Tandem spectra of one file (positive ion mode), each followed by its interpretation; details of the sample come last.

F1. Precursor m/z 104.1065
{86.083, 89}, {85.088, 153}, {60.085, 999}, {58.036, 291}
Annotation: Best ion formula, uncertain: C5H14NO+. This scan alone may not settle the call. Much of the strong signal is not assigned to this ion. Eluted at 113 s.

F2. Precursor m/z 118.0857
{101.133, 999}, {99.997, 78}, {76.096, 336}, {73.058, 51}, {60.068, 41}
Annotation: Best ion formula, uncertain: C5H12NO2+. This scan alone may not settle the call. Much of the strong signal is not assigned to this ion. Eluted at 115 s.

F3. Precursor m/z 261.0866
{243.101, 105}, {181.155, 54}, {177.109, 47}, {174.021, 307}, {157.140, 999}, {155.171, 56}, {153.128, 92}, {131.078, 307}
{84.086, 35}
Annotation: The ion is C8H18N2NaO4S+. This scan alone may not settle the call. Much of the strong signal is not assigned to this ion. Eluted at 110 s.

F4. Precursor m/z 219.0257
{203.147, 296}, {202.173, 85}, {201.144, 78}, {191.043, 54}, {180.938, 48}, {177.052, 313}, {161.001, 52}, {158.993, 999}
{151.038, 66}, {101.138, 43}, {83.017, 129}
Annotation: Likely inorganic or metal-containing ion. This scan alone may not settle the call. Estimated probability 0.75. Eluted at 113 s.

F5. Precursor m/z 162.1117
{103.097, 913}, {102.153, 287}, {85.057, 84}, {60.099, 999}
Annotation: Best ion formula, uncertain: C7H16NO3+. This scan alone may not settle the call. Much of the strong signal is not assigned to this ion. Eluted at 117 s.

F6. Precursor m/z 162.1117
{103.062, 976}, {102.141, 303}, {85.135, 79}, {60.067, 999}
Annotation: Best ion formula, uncertain: C7H16NO3+. This scan alone may not settle the call. Much of the strong signal is not assigned to this ion. Eluted at 114 s.

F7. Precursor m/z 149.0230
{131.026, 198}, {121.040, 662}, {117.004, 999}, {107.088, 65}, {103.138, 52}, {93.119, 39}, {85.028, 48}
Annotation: Best ion formula, uncertain: C8H5O3+. This scan alone may not settle the call. Much of the strong signal is not assigned to this ion. Eluted at 88 s.

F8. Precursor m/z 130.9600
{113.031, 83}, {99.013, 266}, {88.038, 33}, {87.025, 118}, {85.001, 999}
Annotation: Likely inorganic or metal-containing ion. This scan alone may not settle the call. Estimated probability 0.78. Eluted at 89 s.

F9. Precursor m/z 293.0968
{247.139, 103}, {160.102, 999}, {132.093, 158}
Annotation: The ion is C10H17N2O8+. This scan alone may not settle the call. Much of the strong signal is not assigned to this ion. Eluted at 120 s.

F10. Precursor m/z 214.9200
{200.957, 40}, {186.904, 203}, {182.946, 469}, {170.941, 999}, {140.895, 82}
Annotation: Likely inorganic or metal-containing ion. Estimated probability 0.80. Eluted at 96 s.

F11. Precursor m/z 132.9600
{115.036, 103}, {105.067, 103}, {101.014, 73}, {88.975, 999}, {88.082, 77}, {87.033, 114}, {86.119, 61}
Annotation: Likely inorganic or metal-containing ion. This scan alone may not settle the call. Estimated probability 0.78. Eluted at 81 s.

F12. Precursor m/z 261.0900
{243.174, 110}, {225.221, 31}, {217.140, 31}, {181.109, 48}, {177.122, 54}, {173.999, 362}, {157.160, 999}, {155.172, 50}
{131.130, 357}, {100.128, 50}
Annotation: The ion is C8H18N2NaO4S+. This scan alone may not settle the call. Much of the strong signal is not assigned to this ion. Eluted at 113 s.

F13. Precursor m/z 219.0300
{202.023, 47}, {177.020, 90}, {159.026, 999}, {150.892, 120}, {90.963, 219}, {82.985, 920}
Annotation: Likely inorganic or metal-containing ion. This scan alone may not settle the call. Estimated probability 0.78. Eluted at 108 s.

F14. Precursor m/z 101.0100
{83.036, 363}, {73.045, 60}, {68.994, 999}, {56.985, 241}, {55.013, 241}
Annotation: Likely inorganic or metal-containing ion. This scan alone may not settle the call. Estimated probability 0.78. Eluted at 90 s.

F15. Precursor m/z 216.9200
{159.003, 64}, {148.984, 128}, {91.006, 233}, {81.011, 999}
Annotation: Likely inorganic or metal-containing ion. This scan alone may not settle the call. Estimated probability 0.78. Eluted at 105 s.

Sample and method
Source: Homo sapiens
MS platform: LTQ Orbitrap Velos (Thermo Scientific)
Run details: material: maternal plasma
Study: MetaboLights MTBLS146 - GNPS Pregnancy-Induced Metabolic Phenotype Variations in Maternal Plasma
Tags: Homo sapiens
